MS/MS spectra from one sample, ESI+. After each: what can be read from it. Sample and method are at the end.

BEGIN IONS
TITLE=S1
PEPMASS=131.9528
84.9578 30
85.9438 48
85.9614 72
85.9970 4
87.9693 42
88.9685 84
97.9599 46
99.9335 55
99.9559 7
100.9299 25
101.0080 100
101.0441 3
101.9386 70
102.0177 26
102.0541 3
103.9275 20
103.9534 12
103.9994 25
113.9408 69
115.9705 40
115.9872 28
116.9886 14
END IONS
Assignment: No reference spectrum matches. No confident formula. Precursor loses H2O to 113.9408. Eluted at 5.5 min.

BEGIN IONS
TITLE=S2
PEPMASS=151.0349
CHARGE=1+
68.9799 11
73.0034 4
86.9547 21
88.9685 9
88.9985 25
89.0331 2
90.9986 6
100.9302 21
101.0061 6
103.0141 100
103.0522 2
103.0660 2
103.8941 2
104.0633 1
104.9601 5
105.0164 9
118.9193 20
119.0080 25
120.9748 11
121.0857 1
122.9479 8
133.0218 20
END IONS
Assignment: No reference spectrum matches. Tentative formulas, best first: C3H7N2O5+ 0.43. Precursor loses CH4O to 119.0080. Eluted at 5.3 min.

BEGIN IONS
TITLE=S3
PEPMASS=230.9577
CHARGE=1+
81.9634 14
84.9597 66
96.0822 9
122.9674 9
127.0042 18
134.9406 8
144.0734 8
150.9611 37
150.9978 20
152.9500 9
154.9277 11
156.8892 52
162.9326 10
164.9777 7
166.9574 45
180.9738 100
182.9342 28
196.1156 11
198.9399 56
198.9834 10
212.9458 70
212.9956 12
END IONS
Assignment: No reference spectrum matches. No confident formula. Precursor loses H2O to 212.9458. Eluted at 5.5 min.

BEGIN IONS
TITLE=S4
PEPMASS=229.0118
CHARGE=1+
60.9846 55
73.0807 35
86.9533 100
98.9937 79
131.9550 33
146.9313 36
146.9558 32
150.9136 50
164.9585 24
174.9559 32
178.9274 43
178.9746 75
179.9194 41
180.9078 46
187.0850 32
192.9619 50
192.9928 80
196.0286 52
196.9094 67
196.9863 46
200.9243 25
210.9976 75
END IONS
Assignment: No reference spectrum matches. No confident formula. Precursor loses CH4O to 196.9863. Eluted at 5.9 min.

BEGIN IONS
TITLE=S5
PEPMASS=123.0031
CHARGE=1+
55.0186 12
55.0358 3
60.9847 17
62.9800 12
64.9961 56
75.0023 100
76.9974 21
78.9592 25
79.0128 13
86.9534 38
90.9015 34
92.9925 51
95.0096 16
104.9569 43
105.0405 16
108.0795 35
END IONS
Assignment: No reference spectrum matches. No confident formula. Precursor loses CH2O to 92.9925, CO2 to 79.0128, CH2O2 to 76.9974. Eluted at 5.4 min.

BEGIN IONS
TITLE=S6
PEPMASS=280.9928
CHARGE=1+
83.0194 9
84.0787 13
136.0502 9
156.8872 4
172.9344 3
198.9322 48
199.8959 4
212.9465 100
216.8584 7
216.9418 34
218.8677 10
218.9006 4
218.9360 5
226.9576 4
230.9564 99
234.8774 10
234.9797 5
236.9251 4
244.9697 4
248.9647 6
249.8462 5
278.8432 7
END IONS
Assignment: Likely inorganic or metal-containing ion. Estimated probability 0.80. Eluted at 5.6 min.

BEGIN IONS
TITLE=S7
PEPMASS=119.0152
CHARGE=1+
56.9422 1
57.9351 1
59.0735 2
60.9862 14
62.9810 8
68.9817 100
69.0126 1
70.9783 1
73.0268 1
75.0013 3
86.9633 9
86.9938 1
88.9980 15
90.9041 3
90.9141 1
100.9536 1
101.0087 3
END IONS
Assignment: Likely inorganic or metal-containing ion. Estimated probability 0.80. Eluted at 5.7 min.

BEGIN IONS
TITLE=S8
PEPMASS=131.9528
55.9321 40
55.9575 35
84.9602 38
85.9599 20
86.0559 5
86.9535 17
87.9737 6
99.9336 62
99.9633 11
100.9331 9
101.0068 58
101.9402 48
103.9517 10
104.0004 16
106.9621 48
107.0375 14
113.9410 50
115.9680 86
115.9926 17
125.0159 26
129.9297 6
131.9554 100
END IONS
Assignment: Likely inorganic or metal-containing ion. Estimated probability 0.80. Eluted at 6.0 min.

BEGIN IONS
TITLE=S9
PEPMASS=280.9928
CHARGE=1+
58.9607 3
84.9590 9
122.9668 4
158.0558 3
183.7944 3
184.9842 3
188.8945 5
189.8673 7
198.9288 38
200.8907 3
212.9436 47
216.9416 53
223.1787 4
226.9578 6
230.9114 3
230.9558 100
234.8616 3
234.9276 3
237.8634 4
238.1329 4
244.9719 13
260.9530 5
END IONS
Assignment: Likely inorganic or metal-containing ion. Estimated probability 0.80. Eluted at 6.2 min.

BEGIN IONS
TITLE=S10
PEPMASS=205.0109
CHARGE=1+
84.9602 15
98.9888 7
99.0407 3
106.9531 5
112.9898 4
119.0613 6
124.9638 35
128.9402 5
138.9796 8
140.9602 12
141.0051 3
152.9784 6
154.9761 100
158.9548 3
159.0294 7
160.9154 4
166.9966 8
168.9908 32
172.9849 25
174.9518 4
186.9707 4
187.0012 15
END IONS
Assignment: Likely inorganic or metal-containing ion. Estimated probability 0.80. Eluted at 5.7 min.

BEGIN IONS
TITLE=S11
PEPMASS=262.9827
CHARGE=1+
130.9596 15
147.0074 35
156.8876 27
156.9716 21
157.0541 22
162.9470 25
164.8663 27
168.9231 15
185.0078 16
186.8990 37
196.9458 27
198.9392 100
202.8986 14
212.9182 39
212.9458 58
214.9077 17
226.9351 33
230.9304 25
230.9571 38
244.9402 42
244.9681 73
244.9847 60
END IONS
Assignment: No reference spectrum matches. No confident formula. Precursor loses CH4O to 230.9571. Eluted at 5.8 min.

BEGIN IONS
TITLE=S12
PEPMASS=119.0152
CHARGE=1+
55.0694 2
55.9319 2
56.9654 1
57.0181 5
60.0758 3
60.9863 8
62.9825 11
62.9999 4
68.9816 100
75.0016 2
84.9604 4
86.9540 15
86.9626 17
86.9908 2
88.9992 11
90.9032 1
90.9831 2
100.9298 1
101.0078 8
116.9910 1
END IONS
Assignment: Likely inorganic or metal-containing ion. Estimated probability 0.80. Eluted at 6.3 min.

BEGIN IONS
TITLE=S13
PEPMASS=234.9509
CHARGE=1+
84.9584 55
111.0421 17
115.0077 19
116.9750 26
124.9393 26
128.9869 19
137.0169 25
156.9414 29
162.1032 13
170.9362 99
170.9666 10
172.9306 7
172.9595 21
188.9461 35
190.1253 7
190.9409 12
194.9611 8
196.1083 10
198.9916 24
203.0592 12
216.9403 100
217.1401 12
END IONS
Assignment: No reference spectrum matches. No confident formula. Precursor loses H2O to 216.9403, CH2O2 to 188.9461, CH2O2 + H2O to 170.9362. Eluted at 5.4 min.

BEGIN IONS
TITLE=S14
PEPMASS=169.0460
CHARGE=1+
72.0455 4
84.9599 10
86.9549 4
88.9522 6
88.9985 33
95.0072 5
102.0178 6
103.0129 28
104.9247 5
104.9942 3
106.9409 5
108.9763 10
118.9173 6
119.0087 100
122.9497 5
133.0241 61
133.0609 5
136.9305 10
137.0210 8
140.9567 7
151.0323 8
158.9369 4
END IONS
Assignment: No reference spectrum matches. No confident formula. Precursor loses 2 H2O to 133.0241. Eluted at 5.0 min.

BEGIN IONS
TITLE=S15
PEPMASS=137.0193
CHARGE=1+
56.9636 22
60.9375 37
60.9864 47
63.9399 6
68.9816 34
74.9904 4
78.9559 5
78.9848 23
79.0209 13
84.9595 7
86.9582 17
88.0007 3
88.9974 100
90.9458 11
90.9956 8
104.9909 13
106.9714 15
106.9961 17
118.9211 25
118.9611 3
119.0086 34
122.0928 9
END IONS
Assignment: Likely inorganic or metal-containing ion. Estimated probability 0.80. Eluted at 5.0 min.

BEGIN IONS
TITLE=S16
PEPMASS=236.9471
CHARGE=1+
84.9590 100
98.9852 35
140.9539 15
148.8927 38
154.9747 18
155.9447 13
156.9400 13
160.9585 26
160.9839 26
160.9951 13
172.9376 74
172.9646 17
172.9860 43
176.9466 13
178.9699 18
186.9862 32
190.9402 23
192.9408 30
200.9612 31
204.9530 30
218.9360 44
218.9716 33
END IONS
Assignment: Ion formula probably C6H3Cl2N2O4+. Some main peaks are unassigned, so the spectrum may be mixed. Eluted at 5.3 min.

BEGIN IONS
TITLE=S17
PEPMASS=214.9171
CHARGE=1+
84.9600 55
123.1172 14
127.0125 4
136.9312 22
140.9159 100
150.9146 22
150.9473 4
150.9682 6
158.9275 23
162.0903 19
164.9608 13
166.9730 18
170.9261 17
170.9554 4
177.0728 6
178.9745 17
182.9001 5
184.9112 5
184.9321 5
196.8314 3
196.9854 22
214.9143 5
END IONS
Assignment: Likely inorganic or metal-containing ion. Estimated probability 0.80. Eluted at 5.3 min.

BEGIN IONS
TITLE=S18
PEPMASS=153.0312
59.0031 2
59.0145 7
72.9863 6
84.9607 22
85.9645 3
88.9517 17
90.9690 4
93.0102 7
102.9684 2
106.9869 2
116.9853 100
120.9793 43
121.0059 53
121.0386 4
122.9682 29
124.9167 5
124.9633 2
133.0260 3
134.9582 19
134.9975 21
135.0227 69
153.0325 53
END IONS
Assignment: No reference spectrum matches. No confident formula. Precursor loses CH4O to 121.0059. Eluted at 5.6 min.

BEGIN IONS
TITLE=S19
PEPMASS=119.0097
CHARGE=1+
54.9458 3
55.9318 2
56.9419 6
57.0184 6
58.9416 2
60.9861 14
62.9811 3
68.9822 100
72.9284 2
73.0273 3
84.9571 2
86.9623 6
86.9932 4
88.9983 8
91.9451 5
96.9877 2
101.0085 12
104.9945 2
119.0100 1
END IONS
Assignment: Likely inorganic or metal-containing ion. Estimated probability 0.80. Eluted at 5.4 min.

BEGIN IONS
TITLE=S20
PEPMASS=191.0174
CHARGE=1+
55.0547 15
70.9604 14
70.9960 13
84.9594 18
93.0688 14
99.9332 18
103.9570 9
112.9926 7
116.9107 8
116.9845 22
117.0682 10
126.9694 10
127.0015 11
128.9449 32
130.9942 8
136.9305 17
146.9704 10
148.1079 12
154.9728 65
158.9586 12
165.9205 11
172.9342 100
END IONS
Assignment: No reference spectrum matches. No confident formula. Precursor loses CH2O2 + H2O to 127.0015. Eluted at 5.7 min.

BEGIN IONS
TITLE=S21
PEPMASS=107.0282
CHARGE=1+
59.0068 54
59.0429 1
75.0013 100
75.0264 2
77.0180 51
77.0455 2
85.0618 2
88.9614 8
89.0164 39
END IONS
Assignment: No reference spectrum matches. No confident formula. Precursor loses H2O to 89.0164, CH2O to 77.0180, CH4O to 75.0013. Eluted at 5.3 min.

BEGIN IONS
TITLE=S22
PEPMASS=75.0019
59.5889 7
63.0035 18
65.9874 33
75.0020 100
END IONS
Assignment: Ion formula probably CH3N2S+. This ion alone may not settle the call. Eluted at 5.1 min.

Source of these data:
Acquired on: 6545 Q-TOF LC/MS
Run type: blank
Project: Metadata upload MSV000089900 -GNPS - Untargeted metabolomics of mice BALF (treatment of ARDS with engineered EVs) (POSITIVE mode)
